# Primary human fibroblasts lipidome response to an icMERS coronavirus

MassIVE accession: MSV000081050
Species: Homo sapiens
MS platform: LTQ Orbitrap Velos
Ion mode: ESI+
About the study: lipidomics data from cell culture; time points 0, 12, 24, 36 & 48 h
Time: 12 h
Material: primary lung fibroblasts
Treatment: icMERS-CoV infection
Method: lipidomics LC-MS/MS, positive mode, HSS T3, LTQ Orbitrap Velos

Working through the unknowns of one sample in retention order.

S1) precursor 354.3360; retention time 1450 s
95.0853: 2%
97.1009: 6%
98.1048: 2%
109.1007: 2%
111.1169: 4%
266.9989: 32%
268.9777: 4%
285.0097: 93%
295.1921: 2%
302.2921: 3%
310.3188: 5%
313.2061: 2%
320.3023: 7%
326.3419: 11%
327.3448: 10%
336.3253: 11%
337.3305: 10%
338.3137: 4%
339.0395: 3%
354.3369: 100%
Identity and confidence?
Best ion formula, uncertain: C22H44NO2+. Another ion of the same compound would help confirm this. Much of the strong signal is not assigned to this ion.

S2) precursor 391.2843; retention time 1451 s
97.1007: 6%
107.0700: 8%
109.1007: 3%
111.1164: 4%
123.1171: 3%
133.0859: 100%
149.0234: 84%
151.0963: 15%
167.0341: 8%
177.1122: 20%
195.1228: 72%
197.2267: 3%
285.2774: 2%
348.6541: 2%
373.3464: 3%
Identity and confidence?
Best ion formula, uncertain: C24H39O4+. (p = 0.53).
Peaks:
167.0341 = C8H7O4+
151.0963 = C6H15O4+
149.0234 = C8H5O3+
111.1164 = C8H15+
107.0700 = C4H11O3+
97.1007 = C7H13+

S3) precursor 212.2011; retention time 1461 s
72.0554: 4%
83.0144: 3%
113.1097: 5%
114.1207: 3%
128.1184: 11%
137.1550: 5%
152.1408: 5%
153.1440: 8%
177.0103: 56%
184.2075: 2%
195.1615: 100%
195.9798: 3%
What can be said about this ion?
Ion formula C13H26NO+; adduct and structure open.

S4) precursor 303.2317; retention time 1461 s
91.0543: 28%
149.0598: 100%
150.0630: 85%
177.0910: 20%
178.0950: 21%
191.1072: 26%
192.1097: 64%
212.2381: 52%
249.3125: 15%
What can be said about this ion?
Best ion formula, uncertain: C20H31O2+. Much of the strong signal is not assigned to this ion.

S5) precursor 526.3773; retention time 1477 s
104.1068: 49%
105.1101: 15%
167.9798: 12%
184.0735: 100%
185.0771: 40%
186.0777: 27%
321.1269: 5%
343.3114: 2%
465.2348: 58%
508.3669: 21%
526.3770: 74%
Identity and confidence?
Ion formula C26H55NO7P+; adduct and structure open. What was isolated is the M+2 isotope of that ion.

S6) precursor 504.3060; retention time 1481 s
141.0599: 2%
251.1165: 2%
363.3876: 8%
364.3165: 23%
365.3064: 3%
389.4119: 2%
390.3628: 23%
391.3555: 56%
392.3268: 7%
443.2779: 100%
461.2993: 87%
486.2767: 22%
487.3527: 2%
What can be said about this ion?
Tentatively the lipid LPE 18:0 (C23H48NO7P, [M+Na]+). This scan alone may not settle the call. (p = 0.61).
Peaks:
461.2993 = C22H47NaO6P+

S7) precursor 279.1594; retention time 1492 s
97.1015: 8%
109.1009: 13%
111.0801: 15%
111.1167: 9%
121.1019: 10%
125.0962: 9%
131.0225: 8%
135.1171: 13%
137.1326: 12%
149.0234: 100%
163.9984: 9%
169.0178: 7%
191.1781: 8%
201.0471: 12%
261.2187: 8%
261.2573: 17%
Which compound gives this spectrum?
Ion C16H23O4+, likely [M+H]+ of C16H22O4; structure open. Likely class: Benzene and substituted derivatives. (p = 0.86).
Chance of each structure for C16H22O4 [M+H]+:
0.18 Dibutyl phthalate, CCCCOC(=O)c1ccccc1C(=O)OCCCC
0.82 not listed
Peaks:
149.0234 = C8H5O3+
137.1326 = C10H17+
135.1171 = C10H15+
125.0962 = C8H13O+
121.1019 = C9H13+
111.1167 = C8H15+
111.0801 = C7H11O+
109.1009 = C8H13+
97.1015 = C7H13+

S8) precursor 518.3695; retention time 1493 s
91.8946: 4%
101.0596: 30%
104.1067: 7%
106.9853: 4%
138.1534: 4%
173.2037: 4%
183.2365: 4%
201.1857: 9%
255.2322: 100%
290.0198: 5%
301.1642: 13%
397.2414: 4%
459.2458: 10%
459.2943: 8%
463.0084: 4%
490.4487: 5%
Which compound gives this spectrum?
Formula candidates: C27H52NO8+ 0.41. Low-mass fragments fit 104.1067 C5H14NO+, 101.0596 C5H9O2+.

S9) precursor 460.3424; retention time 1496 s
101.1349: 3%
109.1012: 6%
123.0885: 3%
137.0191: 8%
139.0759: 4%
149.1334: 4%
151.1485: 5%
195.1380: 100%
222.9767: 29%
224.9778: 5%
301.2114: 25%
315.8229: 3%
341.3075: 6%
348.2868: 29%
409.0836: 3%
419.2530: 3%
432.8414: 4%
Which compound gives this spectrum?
Best ion formula, uncertain: C28H46NO4+. This scan alone may not settle the call. (p = 0.83).
Chance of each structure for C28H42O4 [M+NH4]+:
0.15 CC(C)(C)c1cc(OOc2cc(C(C)(C)C)c(O)c(C(C)(C)C)c2)cc(C(C)(C)C)c1O
0.85 not listed
Peaks:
195.1380 = C12H19O2+
151.1485 = C11H19+
139.0759 = C8H11O2+
109.1012 = C8H13+

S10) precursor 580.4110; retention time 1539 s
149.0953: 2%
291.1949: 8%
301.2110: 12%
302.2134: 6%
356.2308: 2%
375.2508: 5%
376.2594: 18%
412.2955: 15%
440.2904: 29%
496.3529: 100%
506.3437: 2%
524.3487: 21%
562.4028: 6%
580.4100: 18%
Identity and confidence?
Best ion formula, uncertain: C35H54N3O4+. (p = 0.61).
Peaks:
580.4100 = C35H54N3O4+ (precursor)
524.3487 = C31H46N3O4+
496.3529 = C30H46N3O3+
440.2904 = C26H38N3O3+
412.2955 = C25H38N3O2+
376.2594 = C21H34N3O3+
301.2110 = C15H29N2O4+
291.1949 = C18H27O3+

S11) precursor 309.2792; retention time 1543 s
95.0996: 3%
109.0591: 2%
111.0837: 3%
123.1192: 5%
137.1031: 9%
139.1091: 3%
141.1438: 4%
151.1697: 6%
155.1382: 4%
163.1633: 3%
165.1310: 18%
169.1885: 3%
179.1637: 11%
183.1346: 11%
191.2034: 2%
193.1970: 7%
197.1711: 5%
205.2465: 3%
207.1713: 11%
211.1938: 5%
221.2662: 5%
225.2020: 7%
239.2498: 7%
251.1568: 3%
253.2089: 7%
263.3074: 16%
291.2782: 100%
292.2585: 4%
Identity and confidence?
Ion formula C20H37O2+; adduct and structure open. This scan alone may not settle the call. Much of the strong signal is not assigned to this ion.

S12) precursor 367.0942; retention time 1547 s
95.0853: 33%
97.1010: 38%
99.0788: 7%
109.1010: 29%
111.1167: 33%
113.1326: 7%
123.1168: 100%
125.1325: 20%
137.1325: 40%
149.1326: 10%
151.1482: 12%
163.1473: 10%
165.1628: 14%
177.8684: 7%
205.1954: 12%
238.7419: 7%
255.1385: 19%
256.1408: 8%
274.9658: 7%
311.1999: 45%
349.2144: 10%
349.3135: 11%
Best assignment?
Low-mass fragments fit 163.1473 C12H19+, 151.1482 C11H19+, 149.1326 C11H17+, 137.1325 C10H17+, 125.1325 C9H17+, 123.1168 C9H15+, 113.1326 C8H17+, 111.1167 C8H15+, 109.1010 C8H13+, 97.1010 C7H13+, 95.0853 C7H11+.

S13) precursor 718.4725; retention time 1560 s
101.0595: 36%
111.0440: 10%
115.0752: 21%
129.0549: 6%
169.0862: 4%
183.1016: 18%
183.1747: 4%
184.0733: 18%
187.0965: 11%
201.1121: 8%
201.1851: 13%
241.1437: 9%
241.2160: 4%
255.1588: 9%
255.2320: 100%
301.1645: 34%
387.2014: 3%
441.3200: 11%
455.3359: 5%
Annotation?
Ion C37H68NO12+, likely [M+NH4]+ of C37H64O12; structure open. (p = 0.73).
Peaks:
455.3359 = C26H47O6+
441.3200 = C25H45O6+
301.1645 = C15H25O6+
255.2320 = C16H31O2+
255.1588 = C14H23O4+
241.2160 = C15H29O2+
241.1437 = C13H21O4+
201.1851 = C12H25O2+
201.1121 = C10H17O4+
187.0965 = C9H15O4+
184.0733 = C9H12O4+•
183.1016 = C10H15O3+
169.0862 = C9H13O3+
129.0549 = C6H9O3+
115.0752 = C6H11O2+
111.0440 = C6H7O2+
101.0595 = C5H9O2+

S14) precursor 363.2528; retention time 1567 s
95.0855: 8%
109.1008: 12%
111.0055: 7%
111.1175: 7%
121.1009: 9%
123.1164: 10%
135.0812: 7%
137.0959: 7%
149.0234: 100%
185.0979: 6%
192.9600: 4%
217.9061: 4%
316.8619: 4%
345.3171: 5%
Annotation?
Tentatively Diheptyl phthalate, CCCCCCCOC(=O)c1ccccc1C(=O)OCCCCCCC or a related isomer (C22H34O4, [M+H]+). (p = 0.52).
Peaks:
149.0234 = C8H5O3+
137.0959 = C9H13O+
135.0812 = C9H11O+
123.1164 = C9H15+
121.1009 = C9H13+
111.1175 = C8H15+
109.1008 = C8H13+
95.0855 = C7H11+

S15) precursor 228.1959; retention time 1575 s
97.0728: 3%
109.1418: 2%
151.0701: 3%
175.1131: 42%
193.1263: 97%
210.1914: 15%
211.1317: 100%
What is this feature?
Ion formula C13H26NO2+; adduct and structure open. This scan alone may not settle the call. Much of the strong signal is not assigned to this ion.

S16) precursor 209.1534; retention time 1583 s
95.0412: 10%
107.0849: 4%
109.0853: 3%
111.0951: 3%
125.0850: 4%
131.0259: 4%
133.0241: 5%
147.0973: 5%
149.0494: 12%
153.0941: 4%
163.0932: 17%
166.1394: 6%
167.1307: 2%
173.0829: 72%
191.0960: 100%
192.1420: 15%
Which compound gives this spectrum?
Ion formula C13H21O2+; adduct and structure open. This scan alone may not settle the call. Much of the strong signal is not assigned to this ion.

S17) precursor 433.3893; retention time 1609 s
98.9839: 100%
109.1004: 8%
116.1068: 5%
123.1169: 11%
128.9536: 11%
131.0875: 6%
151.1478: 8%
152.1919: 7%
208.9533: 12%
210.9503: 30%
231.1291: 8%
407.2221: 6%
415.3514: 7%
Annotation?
Low-mass fragments fit 151.1478 C11H19+, 123.1169 C9H15+.

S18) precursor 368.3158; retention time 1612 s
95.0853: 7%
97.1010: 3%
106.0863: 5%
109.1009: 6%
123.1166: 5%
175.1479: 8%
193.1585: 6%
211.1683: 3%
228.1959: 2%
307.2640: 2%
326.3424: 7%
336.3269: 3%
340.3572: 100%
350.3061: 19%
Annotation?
Best ion formula, uncertain: C22H42NO3+. Much of the strong signal is not assigned to this ion.

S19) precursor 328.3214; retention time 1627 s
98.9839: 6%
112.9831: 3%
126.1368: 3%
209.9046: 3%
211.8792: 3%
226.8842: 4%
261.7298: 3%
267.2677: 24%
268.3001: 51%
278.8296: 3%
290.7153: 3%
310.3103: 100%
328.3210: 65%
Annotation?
Ion C20H42NO2+, likely [M+H]+ of C20H41NO2; structure open. (p = 0.84).
Chance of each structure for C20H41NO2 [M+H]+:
0.10 N-[(2S,3R)-3-hydroxyoctadecan-2-yl]acetamide, CCCCCCCCCCCCCCCC(O)C(C)NC(C)=O
0.07 N-(18-hydroxyoctadecyl)acetamide, CC(=O)NCCCCCCCCCCCCCCCCCCO
0.04 NAE 18:0, CCCCCCCCCCCCCCCCCC(=O)NCCO
0.79 not listed
Peaks:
328.3210 = C20H42NO2+ (precursor)
310.3103 = C20H40NO+
268.3001 = C18H38N+
267.2677 = C18H35O+
